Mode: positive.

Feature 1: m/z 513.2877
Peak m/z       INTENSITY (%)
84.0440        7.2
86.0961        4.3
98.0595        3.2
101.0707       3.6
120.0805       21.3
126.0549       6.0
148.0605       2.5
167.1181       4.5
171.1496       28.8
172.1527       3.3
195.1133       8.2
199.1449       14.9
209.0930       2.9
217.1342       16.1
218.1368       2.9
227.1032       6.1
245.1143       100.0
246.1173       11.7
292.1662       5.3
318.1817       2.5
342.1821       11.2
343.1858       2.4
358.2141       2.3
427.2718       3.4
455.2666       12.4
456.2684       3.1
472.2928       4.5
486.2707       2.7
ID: By mass alone: 171.1496 C9H19N2O+, 120.0805 C8H10N+, 84.0440 C4H6NO+. Possible markers: 120.0805 (phenylalanine immonium). Eluted at 163 s.

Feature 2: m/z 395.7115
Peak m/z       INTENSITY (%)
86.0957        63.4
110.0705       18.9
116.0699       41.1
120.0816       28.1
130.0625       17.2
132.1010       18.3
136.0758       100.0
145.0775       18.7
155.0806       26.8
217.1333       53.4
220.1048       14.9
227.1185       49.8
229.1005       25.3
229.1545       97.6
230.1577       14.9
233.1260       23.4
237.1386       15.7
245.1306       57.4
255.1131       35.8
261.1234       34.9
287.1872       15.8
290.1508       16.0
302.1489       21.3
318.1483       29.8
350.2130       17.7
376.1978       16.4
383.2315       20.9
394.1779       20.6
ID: By mass alone: 120.0816 C8H10N+, 116.0699 C5H10NO2+, 110.0705 C5H8N3+, 86.0957 C5H12N+. Possible markers: 120.0816 (phenylalanine immonium), 110.0705 (histidine immonium), 86.0957 (leucine or isoleucine immonium). Eluted at 166 s.

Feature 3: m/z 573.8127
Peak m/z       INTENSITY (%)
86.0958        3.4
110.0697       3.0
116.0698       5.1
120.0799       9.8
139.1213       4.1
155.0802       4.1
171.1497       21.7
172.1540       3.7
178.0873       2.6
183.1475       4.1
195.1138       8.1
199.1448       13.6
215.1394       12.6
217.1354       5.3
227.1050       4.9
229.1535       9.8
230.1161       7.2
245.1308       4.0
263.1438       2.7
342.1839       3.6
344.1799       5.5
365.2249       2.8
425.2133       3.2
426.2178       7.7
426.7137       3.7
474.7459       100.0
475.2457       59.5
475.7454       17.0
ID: By mass alone: 171.1497 C9H19N2O+, 116.0698 C5H10NO2+. Eluted at 169 s.

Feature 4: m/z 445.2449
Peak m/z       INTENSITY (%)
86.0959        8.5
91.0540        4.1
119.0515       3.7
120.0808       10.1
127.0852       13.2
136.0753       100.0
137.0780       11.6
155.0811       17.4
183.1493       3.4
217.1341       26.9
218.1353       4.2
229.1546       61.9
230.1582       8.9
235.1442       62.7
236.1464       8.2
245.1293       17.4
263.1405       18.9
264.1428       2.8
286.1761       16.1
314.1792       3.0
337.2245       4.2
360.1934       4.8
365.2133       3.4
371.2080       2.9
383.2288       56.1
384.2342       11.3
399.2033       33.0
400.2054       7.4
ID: Precursor loses C2H6O to 399.2033. By mass alone: 120.0808 C8H10N+, 86.0959 C5H12N+. Eluted at 170 s.

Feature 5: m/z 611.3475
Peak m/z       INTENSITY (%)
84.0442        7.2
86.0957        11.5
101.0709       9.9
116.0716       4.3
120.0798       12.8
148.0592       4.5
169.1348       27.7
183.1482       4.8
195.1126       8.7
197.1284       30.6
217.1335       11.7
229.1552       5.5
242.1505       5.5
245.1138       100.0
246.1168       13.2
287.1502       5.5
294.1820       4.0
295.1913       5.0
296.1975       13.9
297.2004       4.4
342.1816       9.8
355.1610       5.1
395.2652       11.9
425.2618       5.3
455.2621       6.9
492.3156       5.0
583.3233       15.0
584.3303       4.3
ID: By mass alone: 101.0709 C4H9N2O+, 86.0957 C5H12N+, 84.0442 C4H6NO+. Eluted at 171 s.

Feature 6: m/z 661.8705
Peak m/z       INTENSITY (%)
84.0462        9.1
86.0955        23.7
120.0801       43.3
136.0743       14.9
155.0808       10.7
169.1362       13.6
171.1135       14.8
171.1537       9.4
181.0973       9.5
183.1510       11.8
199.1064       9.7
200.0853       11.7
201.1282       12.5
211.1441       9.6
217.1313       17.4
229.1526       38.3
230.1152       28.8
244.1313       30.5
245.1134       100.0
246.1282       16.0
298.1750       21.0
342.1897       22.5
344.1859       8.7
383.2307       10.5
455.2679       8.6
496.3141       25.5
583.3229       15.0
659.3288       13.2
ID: By mass alone: 120.0801 C8H10N+, 86.0955 C5H12N+. Possible markers: 120.0801 (phenylalanine immonium), 86.0955 (leucine or isoleucine immonium). Eluted at 172 s.

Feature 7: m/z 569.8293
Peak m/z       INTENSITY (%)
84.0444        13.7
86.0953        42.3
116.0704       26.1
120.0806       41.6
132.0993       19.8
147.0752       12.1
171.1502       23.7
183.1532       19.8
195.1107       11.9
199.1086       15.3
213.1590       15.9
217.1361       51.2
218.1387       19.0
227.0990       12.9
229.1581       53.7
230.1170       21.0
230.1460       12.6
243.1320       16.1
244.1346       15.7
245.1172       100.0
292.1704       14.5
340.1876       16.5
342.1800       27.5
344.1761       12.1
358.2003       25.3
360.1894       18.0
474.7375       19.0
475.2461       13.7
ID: By mass alone: 171.1502 C9H19N2O+, 120.0806 C8H10N+, 116.0704 C5H10NO2+, 84.0444 C4H6NO+. Possible markers: 120.0806 (phenylalanine immonium). Eluted at 173 s.

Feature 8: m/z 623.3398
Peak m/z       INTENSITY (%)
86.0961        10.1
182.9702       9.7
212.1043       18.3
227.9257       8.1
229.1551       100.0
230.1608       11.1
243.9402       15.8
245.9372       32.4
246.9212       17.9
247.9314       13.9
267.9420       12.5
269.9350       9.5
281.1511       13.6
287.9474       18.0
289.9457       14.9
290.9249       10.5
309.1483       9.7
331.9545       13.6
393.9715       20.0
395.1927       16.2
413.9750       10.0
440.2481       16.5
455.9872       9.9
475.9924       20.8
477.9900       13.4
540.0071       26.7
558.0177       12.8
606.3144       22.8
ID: Likely formula C29H46N6O9 ([M+H]+, ion C29H47N6O9+). Eluted at 174 s.

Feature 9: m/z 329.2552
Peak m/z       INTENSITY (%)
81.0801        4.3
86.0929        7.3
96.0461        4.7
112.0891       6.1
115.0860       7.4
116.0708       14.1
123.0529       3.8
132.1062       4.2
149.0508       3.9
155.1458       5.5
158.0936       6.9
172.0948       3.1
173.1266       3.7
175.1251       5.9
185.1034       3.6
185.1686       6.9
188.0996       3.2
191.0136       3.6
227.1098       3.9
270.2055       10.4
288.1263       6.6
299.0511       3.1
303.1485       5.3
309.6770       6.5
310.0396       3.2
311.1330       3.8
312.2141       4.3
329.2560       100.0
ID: Composition C16H33N4O3+; not identified further. A better scan would help confirm this. Eluted at 183 s.

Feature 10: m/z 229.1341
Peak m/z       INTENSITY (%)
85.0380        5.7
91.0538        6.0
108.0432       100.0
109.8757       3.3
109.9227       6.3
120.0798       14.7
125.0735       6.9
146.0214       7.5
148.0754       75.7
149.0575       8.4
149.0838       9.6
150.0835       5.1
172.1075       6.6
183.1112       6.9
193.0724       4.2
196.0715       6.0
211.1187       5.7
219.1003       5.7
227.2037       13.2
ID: By mass alone: 91.0538 C7H7+. Eluted at 184 s.

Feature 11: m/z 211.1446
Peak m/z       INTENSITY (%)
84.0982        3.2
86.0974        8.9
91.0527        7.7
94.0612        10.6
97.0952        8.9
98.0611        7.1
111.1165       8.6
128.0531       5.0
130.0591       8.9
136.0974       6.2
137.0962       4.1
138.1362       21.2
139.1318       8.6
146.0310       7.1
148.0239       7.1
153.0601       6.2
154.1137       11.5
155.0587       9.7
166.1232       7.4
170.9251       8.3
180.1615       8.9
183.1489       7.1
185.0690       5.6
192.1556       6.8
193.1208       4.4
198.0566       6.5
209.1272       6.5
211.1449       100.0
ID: Tentative composition C11H19N2O2+. Eluted at 185 s.

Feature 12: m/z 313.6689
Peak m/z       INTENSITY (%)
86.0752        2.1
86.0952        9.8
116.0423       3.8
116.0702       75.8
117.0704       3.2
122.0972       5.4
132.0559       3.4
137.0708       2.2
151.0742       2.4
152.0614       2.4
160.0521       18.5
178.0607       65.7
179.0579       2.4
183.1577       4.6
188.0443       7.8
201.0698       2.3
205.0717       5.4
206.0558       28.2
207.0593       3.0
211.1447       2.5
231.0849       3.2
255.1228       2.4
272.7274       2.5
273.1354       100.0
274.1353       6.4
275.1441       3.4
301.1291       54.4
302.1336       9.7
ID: No annotation. Eluted at 188 s.

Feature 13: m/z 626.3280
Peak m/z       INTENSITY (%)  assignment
116.0712       11.0           C5H10NO2+
125.9893       8.3
160.0496       13.5           C8H6N3O+
178.0613       26.9           C8H8N3O2+
183.1490       37.2           C10H19N2O+
188.0461       10.2           C9H6N3O2+
206.0550       31.5           C9H8N3O3+
211.1443       35.0           C11H19N2O2+
229.1543       15.9           C11H21N2O3+
230.1617       6.4            C9H20N5O2+
231.0995       7.9            C10H11N6O+
245.9401       8.8
273.1341       77.9
274.1378       13.8
287.9501       6.0
301.1305       45.1           C15H17N4O3+
302.1324       6.1
326.2074       80.4
327.2147       11.5
328.2172       6.6            C11H30N5O6+
353.1544       8.2            C14H21N6O5+
370.1730       6.9            C15H24N5O6+
398.1854       42.2
399.1848       9.7
511.2691       13.1
541.0150       7.0
623.0303       100.0
624.0338       27.9
ID: Likely formula C31H43N7O7 ([M+H]+, ion C31H44N7O7+). (p = 0.94). Eluted at 189 s.

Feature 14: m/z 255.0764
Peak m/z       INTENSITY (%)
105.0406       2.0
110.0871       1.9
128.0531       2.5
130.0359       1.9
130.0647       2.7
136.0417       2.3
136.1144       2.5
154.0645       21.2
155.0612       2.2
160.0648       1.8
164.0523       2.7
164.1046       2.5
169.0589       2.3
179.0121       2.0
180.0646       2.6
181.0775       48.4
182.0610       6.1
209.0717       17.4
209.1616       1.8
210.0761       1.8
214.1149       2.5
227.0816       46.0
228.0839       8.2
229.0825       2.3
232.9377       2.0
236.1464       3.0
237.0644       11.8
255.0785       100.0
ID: Precursor loses H2O to 237.0644, CO to 227.0816. By mass alone: 130.0647 C9H8N+. Eluted at 190 s.

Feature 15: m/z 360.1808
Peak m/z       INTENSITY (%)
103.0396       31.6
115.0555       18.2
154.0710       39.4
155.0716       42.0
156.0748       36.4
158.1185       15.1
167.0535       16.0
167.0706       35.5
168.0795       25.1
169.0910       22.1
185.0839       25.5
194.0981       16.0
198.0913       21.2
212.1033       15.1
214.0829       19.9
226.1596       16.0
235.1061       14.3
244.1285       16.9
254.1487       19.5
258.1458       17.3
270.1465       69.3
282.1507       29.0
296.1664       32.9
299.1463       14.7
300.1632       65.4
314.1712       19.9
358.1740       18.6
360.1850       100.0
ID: By mass alone: 158.1185 C8H16NO2+, 103.0396 C4H7O3+. Eluted at 192 s.

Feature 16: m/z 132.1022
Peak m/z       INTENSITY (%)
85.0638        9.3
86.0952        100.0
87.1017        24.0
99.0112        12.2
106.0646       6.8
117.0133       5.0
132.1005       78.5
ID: Composition C6H14NO2+; not identified further. A better scan would help confirm this. Eluted at 192 s.

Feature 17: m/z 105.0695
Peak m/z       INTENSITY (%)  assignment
79.0534        16.6           C6H7+ (C2H2 lost)
90.0214        8.1
103.0335       3.3
105.0703       100.0          C8H9+ (precursor)
ID: Tentative composition C8H9+. (p = 0.74). Eluted at 194 s.

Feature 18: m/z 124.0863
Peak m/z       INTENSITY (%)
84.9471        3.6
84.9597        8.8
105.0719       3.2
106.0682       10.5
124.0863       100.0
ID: Tentative composition C6H10N3+. A better scan would help confirm this. Eluted at 196 s.

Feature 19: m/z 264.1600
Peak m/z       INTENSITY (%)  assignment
85.0295        4.3
93.0712        4.5
103.0559       4.8
116.9824       4.3
120.0481       5.4
120.0809       100.0          C8H10N+
121.0602       3.0
121.0846       10.2
124.0867       4.1
128.9899       3.5
131.0463       4.5
136.9246       3.0
148.0656       3.9
149.0506       6.3
166.0871       87.9           C9H12NO2+ (C6H10O lost)
167.0240       5.8
167.0900       10.6
182.0245       6.3
207.0947       3.9
207.1251       6.3
214.9563       4.5
227.0697       3.9
ID: Tentatively Phe-C6:0, CCCCCC(=O)NC(Cc1ccccc1)C(=O)O or a related isomer (C15H21NO3, [M+H]+). Likely class: Carboxylic acids and derivatives. A better scan would help confirm this. (p = 0.64). Eluted at 197 s.
Ranked candidates for C15H21NO3 [M+H]+: 38% Phe-C6:0, CCCCCC(=O)NC(Cc1ccccc1)C(=O)O | 19% 2-(4-methylpentanoylamino)-3-phenylpropanoic acid, CC(C)CCC(=O)NC(Cc1ccccc1)C(=O)O | 43% other

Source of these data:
Organism: Escherichia coli
Mass spectrometer: maXis 4G
Preparation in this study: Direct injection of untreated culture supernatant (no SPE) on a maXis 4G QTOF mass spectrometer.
Sample: material: culture supernatant; extract: untreated, no SPE; method: direct injection, maXis 4G; setting: American Gut bloom isolates
Project: AMG Bloom Attack untreated supernatant
Tags: bloom, bacteria, cultures
